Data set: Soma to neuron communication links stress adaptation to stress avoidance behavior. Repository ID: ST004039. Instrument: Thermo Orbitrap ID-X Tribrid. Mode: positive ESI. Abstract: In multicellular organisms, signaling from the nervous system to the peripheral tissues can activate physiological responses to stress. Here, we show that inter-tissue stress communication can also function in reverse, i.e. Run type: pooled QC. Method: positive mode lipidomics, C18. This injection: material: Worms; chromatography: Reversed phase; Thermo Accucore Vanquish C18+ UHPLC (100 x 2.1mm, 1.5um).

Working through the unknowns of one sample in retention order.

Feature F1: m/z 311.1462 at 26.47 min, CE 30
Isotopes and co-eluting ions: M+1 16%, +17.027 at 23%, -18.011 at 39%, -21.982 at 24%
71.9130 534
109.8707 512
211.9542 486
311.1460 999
Ion formula probably C14H24NaO6+. A better scan would help confirm this. Much of the strong signal is not assigned to this ion.

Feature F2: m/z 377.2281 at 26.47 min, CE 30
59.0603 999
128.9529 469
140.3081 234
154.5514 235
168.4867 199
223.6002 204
Ion formula probably C20H34NaO5+. This ion alone may not settle the call. Much of the strong signal is not assigned to this ion. The spectrum may be mixed.

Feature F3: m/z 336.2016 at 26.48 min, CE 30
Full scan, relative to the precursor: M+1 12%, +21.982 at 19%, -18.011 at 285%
88.0903 481
88.1114 634 C5H14N+
97.0644 999 C6H9O+
128.9533 501
264.9848 540
Ion formula probably C15H30NO7+. This ion alone may not settle the call. Confidence 0.83.

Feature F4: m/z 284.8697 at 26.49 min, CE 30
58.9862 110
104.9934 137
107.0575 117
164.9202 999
Likely inorganic or metal-containing ion. Confidence 0.65. The spectrum may be mixed.

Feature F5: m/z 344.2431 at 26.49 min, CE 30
88.1119 999 C5H14N+
299.1664 416
The ion is C18H34NO5+. A better scan would help confirm this. Confidence 0.91. The spectrum may be mixed.

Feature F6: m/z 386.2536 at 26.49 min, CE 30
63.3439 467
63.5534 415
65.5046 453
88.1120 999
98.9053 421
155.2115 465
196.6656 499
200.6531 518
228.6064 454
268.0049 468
Ion formula probably C20H36NO6+. A better scan would help confirm this. Much of the strong signal is not assigned to this ion. The spectrum may be mixed.

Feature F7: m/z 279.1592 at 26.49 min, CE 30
149.0230 999 C8H5O3+
245.6995 88
The ion is C16H23O4+. A better scan would help confirm this. Confidence 0.96. The spectrum may be mixed.
Ranked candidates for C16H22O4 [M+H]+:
Dibutyl phthalate, CCCCOC(=O)c1ccccc1C(=O)OCCCC (0.23)
Octyl hydrogen phthalate, CCCCCCCCOC(=O)c1ccccc1C(=O)O (0.04)
Diisobutyl phthalate, CC(C)COC(=O)c1ccccc1C(=O)OCC(C)C (0.04)
none of these (0.69)

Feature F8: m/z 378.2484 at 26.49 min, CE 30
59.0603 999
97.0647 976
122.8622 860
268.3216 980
Ion formula probably C18H36NO7+. This ion alone may not settle the call. Much of the strong signal is not assigned to this ion. The spectrum may be mixed.

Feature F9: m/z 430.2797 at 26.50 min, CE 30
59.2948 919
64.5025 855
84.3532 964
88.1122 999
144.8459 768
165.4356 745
Ion formula probably C22H40NO7+. This ion alone may not settle the call. Much of the strong signal is not assigned to this ion. The spectrum may be mixed.

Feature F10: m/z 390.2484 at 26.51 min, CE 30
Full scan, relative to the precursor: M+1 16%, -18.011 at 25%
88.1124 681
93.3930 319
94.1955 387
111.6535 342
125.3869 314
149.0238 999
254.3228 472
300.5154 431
Ion formula probably C19H36NO7+. A better scan would help confirm this. Much of the strong signal is not assigned to this ion.

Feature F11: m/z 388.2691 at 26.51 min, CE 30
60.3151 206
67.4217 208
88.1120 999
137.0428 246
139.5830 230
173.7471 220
Ion formula probably C20H38NO6+. A better scan would help confirm this. Much of the strong signal is not assigned to this ion. The spectrum may be mixed.

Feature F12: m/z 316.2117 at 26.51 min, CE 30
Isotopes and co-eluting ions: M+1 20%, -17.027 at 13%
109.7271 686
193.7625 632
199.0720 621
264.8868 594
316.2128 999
Ion formula probably C16H30NO5+. A better scan would help confirm this. Much of the strong signal is not assigned to this ion.

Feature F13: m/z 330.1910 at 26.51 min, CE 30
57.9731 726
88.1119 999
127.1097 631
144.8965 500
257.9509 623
The ion is C16H28NO6+. A better scan would help confirm this. Much of the strong signal is not assigned to this ion. The spectrum may be mixed.

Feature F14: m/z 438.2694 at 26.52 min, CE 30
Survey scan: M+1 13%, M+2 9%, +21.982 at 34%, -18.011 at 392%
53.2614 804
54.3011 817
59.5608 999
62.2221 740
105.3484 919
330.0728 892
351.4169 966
Ion formula probably C20H40NO9+. This ion alone may not settle the call. Much of the strong signal is not assigned to this ion.

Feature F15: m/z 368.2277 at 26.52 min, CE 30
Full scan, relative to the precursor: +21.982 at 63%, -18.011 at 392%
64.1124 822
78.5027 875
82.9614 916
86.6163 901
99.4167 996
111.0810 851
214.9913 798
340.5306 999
Ion formula probably C16H34NO8+. This ion alone may not settle the call. Much of the strong signal is not assigned to this ion.

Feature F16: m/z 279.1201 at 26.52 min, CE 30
100.9310 137
149.0232 999 C8H5O3+
273.2781 117
279.1237 260
Ion formula probably C13H20NaO5+. This ion alone may not settle the call. Confidence 0.76. The spectrum may be mixed.
